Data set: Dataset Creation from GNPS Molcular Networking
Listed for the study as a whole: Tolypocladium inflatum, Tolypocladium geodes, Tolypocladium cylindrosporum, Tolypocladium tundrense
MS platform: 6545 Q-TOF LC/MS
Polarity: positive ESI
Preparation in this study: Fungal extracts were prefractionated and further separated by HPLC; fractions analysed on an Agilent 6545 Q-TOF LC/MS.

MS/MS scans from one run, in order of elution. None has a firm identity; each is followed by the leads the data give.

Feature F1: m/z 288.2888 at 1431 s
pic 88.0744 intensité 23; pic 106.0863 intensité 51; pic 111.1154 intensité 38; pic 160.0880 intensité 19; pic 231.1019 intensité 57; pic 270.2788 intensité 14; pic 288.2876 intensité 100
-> Ion formula probably C17H38NO2+.

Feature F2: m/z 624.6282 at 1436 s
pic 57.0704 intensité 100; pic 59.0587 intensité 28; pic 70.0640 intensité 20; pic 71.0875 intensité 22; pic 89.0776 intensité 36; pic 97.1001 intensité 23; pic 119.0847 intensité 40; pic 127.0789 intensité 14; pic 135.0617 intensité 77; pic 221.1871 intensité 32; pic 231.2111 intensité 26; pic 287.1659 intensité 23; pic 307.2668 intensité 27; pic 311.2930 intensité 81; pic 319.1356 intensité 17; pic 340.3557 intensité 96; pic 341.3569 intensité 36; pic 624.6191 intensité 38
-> Ion formula probably C40H82NO3+.
Candidates, with the chance of each: 2-[2-hydroxyethyl(octadecyl)amino]ethyl octadecanoate, CCCCCCCCCCCCCCCCCCN(CCO)CCOC(=O)CCCCCCCCCCCCCCCCC as [M+H]+, p=0.14; Arachidic anhydride, CCCCCCCCCCCCCCCCCCCC(=O)OC(=O)CCCCCCCCCCCCCCCCCCC as [M+NH4]+, p=0.04; none of these, p=0.82
Annotated peaks: m/z 340.3557 C22H46NO+; m/z 311.2930 C20H39O2+; m/z 231.2111 C17H27+; m/z 119.0847 C9H11+; m/z 97.1001 C7H13+; m/z 57.0704 C4H9+

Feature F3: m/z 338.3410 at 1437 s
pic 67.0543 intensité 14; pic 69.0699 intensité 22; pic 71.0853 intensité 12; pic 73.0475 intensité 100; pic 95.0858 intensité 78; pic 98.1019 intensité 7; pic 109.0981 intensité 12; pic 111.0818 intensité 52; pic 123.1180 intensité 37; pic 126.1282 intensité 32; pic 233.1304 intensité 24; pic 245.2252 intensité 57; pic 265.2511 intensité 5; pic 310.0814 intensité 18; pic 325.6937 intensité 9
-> The ion is C22H44NO+.

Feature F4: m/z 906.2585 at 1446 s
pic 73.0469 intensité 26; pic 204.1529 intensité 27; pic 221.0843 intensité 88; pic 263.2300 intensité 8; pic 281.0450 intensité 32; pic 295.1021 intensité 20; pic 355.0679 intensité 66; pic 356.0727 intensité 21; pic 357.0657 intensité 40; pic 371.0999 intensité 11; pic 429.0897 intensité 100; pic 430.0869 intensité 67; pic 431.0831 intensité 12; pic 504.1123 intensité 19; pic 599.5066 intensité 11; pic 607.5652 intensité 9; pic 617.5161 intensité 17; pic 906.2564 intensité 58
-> Reads as siloxane background ion. This scan alone may not settle the call.

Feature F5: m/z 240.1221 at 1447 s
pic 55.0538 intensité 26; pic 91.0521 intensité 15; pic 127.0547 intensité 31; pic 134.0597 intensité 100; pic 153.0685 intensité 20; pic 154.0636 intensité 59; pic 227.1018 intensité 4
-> Fragments with one fitting formula: 55.0538 C4H7+.

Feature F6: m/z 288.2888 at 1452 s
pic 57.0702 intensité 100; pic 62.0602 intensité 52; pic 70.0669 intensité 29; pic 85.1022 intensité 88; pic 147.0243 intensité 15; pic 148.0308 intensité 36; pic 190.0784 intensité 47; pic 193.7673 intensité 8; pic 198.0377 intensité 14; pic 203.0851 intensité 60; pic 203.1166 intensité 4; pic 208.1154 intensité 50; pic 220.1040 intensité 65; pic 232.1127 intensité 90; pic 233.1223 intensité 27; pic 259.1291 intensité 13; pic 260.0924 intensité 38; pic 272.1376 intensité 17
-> Ion formula probably C17H38NO2+. Much of the strong signal is not assigned to this ion.

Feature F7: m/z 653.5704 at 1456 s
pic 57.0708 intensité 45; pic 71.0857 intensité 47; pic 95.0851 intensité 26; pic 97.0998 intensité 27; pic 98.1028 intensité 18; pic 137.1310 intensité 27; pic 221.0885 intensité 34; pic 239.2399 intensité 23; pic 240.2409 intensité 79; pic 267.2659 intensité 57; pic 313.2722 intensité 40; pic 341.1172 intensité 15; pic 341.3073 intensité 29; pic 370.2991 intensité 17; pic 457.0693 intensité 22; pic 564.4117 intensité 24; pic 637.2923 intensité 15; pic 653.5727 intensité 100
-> Ion formula probably C40H77O6+.

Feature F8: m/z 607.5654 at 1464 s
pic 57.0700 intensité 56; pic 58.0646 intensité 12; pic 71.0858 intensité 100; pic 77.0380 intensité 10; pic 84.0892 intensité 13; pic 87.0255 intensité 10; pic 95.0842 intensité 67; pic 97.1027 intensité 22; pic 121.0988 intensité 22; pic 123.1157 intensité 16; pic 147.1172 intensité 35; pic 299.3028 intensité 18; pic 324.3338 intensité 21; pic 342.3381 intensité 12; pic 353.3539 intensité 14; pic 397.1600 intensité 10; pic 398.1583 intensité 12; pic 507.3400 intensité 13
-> Ion formula probably C39H75O4+.

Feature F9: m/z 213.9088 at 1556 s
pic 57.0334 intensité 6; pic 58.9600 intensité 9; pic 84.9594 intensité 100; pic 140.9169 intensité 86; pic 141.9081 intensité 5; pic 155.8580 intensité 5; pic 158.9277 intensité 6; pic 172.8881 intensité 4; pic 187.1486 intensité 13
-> Reads as inorganic or metal-containing ion.

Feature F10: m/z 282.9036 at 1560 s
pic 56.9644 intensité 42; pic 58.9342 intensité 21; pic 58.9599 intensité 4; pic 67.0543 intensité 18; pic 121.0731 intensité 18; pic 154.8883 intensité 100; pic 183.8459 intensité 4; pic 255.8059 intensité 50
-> Reads as inorganic or metal-containing ion.
